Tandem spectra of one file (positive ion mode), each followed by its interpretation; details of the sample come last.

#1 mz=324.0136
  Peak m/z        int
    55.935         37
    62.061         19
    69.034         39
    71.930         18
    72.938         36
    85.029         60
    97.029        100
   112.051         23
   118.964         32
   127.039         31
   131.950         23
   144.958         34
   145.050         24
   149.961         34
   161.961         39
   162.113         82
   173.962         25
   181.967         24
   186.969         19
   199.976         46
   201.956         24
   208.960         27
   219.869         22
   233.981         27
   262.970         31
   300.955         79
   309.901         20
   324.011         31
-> Reads as inorganic or metal-containing ion. Retention time: 99 s. Energy setting: 40.

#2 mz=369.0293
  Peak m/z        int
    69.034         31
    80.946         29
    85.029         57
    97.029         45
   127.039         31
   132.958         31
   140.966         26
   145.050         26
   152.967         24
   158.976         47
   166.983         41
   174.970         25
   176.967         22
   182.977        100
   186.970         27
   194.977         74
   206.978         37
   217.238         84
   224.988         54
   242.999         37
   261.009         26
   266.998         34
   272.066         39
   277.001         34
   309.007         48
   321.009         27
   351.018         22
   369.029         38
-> Mass differences fit C6H10O5 to 206.978. Fragments with one fitting formula: 97.029 C5H5O2+, 85.029 C4H5O2+, 69.034 C4H5O+. The spectrum may be mixed. Retention time: 100 s. Energy setting: 40.

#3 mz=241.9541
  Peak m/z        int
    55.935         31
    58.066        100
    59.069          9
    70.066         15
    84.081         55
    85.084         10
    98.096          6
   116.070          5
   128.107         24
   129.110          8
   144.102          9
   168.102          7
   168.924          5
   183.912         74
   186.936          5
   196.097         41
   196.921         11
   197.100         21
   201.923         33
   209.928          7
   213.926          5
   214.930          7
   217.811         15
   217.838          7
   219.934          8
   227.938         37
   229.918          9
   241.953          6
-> Reads as iron adduct ion (FeC4H10O6S+). The spectrum may be mixed. Retention time: 100 s. Energy setting: 40.

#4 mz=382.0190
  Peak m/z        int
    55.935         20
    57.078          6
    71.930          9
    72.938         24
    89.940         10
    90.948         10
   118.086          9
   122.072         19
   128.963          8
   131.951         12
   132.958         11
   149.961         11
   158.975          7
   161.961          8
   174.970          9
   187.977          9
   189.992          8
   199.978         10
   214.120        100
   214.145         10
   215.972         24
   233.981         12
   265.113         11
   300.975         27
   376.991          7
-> Reads as inorganic or metal-containing ion. The spectrum may be mixed. Retention time: 100 s. Energy setting: 40.

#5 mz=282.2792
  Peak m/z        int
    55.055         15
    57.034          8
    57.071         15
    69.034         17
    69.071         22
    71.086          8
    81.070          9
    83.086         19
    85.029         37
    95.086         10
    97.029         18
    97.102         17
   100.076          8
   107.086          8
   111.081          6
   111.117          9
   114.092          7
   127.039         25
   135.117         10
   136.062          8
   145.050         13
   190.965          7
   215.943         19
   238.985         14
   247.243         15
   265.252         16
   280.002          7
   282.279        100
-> Mass differences fit NH3 to 265.252, H2O + NH3 to 247.243. Fragments with one fitting formula: 114.092 C6H12NO+, 111.117 C8H15+, 100.076 C5H10NO+, 97.102 C7H13+, 95.086 C7H11+, 83.086 C6H11+, 81.070 C6H9+, 71.086 C5H11+, 69.071 C5H9+, 69.034 C4H5O+, 57.071 C4H9+, 57.034 C3H5O+, 55.055 C4H7+. The spectrum may be mixed. Retention time: 99 s. Energy setting: 40.

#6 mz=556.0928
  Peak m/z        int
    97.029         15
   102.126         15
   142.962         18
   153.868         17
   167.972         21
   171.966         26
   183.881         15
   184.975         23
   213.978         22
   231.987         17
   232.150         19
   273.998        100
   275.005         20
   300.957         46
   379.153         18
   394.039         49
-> Mass differences fit C6H10O5 to 394.039, C12H20O10 to 231.987. Fragments with one fitting formula: 97.029 C5H5O2+. Retention time: 99 s. Energy setting: 40.

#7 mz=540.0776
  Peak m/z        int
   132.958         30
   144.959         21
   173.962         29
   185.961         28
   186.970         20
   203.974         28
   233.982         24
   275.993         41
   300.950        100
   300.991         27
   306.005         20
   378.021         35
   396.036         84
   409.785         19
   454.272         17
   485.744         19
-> Reads as inorganic or metal-containing ion. Retention time: 101 s. Energy setting: 40.

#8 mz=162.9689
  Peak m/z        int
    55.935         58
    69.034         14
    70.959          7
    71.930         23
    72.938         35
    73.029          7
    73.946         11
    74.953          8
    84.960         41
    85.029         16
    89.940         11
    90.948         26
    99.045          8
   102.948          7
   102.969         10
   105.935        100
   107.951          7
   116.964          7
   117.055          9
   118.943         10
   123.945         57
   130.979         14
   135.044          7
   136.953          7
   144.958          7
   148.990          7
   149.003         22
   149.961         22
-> Reads as inorganic or metal-containing ion. The spectrum may be mixed. Retention time: 100 s. Energy setting: 40.

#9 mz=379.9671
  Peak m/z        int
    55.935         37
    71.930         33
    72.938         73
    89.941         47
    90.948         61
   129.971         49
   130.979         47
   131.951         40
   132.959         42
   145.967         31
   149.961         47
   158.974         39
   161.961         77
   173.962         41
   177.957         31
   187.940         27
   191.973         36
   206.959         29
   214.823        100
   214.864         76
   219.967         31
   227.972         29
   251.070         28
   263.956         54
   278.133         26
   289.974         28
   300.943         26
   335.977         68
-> Reads as inorganic or metal-containing ion. Retention time: 100 s. Energy setting: 40.

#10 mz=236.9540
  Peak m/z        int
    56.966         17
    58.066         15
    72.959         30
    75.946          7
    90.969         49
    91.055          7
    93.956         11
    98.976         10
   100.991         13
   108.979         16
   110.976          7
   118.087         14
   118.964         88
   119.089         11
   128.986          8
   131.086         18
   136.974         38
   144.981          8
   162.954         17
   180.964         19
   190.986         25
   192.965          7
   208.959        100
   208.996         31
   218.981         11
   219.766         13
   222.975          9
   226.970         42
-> Reads as inorganic or metal-containing ion. Retention time: 99 s. Energy setting: 40.

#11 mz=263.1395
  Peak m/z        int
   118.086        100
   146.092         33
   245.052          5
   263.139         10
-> Fragments with one fitting formula: 118.086 C5H12NO2+. The spectrum may be mixed. Retention time: 101 s. Energy setting: 40.

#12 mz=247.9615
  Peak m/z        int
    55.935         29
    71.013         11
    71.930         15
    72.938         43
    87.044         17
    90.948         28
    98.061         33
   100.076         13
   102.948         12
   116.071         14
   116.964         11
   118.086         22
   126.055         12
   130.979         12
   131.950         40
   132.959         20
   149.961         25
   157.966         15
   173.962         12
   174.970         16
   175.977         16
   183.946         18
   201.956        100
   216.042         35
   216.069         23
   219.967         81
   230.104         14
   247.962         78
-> Reads as inorganic or metal-containing ion. Retention time: 100 s. Energy setting: 40.

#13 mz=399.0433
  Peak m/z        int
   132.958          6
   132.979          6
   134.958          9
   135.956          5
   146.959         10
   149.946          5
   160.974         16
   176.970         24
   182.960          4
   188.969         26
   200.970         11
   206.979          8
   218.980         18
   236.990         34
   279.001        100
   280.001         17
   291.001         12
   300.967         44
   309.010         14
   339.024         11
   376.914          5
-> Mass differences fit C2H4O2 to 339.024, C6H10O5 to 236.990, C6H12O6 to 218.980. Retention time: 99 s. Energy setting: 40.

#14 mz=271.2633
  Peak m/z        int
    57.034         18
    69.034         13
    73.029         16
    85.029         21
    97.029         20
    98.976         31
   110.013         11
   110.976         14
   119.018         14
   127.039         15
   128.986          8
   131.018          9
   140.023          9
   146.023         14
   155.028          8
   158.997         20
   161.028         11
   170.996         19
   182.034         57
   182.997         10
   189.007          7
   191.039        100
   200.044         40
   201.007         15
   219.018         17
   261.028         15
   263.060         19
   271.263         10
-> Tentative composition C17H35O2+. This spectrum alone may not be enough to confirm it. Some main peaks are unassigned, so the spectrum may be mixed. The spectrum may be mixed. Retention time: 99 s. Energy setting: 40.

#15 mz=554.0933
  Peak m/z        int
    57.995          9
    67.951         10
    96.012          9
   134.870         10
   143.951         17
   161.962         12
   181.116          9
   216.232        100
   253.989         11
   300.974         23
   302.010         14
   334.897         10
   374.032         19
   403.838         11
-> Reads as inorganic or metal-containing ion. A better scan would help confirm this. Retention time: 101 s. Energy setting: 40.

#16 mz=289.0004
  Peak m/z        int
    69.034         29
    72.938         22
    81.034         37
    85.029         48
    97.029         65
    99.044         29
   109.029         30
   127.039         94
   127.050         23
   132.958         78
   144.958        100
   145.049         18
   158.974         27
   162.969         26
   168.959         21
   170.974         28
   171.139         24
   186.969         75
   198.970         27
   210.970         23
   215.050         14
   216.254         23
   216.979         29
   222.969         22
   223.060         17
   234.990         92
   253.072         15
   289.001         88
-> Fragments with one fitting formula: 109.029 C6H5O2+, 99.044 C5H7O2+, 97.029 C5H5O2+, 85.029 C4H5O2+, 81.034 C5H5O+, 69.034 C4H5O+. Tentative formulas, best first: C8H12NaO6P2+ (85% of fragment height). The spectrum may be mixed. Retention time: 99 s. Energy setting: 40.

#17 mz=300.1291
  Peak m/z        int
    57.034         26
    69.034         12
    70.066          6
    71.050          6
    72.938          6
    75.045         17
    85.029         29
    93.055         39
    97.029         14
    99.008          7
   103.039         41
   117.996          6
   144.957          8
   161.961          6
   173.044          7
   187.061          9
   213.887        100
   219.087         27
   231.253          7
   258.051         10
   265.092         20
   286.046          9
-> Mass differences fit H2O + NH3 to 265.092. Fragments with one fitting formula: 103.039 C4H7O3+, 99.008 C4H3O3+, 97.029 C5H5O2+, 93.055 C3H9O3+, 85.029 C4H5O2+, 75.045 C3H7O2+, 71.050 C4H7O+, 70.066 C4H8N+, 69.034 C4H5O+, 57.034 C3H5O+. Retention time: 100 s. Energy setting: 40.

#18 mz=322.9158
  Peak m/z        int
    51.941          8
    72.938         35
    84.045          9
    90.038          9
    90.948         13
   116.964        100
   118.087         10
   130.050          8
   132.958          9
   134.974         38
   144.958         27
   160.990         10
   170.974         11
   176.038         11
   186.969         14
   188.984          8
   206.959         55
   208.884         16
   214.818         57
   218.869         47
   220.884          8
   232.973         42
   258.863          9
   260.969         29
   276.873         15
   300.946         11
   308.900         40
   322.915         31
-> Reads as inorganic or metal-containing ion. The spectrum may be mixed. Retention time: 100 s. Energy setting: 40.

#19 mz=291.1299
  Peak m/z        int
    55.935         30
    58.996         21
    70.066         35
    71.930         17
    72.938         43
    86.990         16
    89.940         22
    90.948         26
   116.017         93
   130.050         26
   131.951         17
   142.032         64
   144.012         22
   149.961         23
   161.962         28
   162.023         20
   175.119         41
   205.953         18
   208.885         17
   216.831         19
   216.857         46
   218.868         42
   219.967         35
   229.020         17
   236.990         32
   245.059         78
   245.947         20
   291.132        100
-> Tentative composition C10H19N4O6+. This spectrum alone may not be enough to confirm it. Some main peaks are unassigned, so the spectrum may be mixed. The spectrum may be mixed. Retention time: 101 s. Energy setting: 40.

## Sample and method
Sample origin: Triticum aestivum
Mass spectrometer: Thermo Q Exactive HF-X Orbitrap
Material: grain
Extract: 80% methanol
Strain: Zhengmai 7698
Method: positive polarity, C18
This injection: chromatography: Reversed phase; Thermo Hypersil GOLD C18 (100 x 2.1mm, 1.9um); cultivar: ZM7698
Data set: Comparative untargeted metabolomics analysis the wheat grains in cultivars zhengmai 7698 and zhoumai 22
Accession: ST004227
